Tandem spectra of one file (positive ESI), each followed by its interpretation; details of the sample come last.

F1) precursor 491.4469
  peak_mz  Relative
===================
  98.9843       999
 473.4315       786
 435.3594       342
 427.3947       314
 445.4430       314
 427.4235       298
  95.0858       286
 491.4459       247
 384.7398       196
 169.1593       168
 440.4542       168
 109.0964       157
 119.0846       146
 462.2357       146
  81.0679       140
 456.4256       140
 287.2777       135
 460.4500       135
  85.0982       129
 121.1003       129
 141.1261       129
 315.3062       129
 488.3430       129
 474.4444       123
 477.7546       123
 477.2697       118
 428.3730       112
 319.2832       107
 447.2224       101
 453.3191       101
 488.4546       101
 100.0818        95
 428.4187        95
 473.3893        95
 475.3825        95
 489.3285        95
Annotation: Tentative composition C32H59O3+. This scan alone may not settle the call. Much of the strong signal is not assigned to this ion. RT 8.9 min.

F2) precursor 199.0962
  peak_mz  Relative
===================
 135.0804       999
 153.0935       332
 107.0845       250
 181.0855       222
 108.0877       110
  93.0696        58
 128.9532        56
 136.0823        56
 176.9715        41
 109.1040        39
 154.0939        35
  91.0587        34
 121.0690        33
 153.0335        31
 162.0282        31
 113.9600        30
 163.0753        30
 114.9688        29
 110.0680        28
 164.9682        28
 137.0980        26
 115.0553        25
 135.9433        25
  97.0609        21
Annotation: Ion C10H15O4+, likely [M+H]+ of C10H14O4; structure open. This scan alone may not settle the call. RT 1.9 min.
Annotated peaks: 93.0696 C7H9+ | 107.0845 C8H11+ | 135.0804 C9H11O+ | 181.0855 C10H13O3+

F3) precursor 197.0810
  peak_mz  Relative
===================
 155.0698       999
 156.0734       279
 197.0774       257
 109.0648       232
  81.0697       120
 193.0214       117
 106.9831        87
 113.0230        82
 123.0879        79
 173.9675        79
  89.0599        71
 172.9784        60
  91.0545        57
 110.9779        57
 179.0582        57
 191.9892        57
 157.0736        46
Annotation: Ion C10H13O4+, likely [M+H]+ of C10H12O4; structure open. RT 2.5 min.
Possible structures for C10H12O4 [M+H]+ (probability): 0.17 CC(=O)OC1=CC(C=O)C(C)C=C1O | 0.12 (4-oxo-3,5,6,7-tetrahydro-2H-1-benzofuran-2-yl) acetate, CC(=O)OC1CC2=C(CCCC2=O)O1 | 0.06 [(2R)-2-[(Z)-but-2-en-2-yl]-5-oxo-2H-furan-3-yl] acetate, CC=C(C)C1OC(=O)C=C1OC(C)=O | 0.03 3',5'-Dimethoxy-4'-hydroxyacetophenone, COc1cc(C(C)=O)cc(OC)c1O | 0.62 something else
Annotated peaks: 81.0697 C6H9+ | 89.0599 C4H9O2+ | 91.0545 C7H7+ | 109.0648 C7H9O+ | 113.0230 C5H5O3+ | 155.0698 C8H11O3+

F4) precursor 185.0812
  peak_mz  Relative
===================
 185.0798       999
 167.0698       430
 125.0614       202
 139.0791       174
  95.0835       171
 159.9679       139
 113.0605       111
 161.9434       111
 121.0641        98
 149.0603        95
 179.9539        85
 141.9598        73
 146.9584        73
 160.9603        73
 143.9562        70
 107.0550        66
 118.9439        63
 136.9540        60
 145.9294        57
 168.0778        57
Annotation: Ion C9H13O4+, likely [M+H]+ of C9H12O4; structure open. RT 1.2 min.

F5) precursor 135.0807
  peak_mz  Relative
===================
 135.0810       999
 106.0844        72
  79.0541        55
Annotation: Composition C9H11O+; not identified further. May be an in-source fragment. RT 1.9 min.

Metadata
Organism: Homo sapiens
Mass spectrometer: maXis
Study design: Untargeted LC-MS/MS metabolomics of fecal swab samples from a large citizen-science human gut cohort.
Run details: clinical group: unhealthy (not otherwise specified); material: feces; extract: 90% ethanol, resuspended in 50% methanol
Study: AmericanGut3K dataset
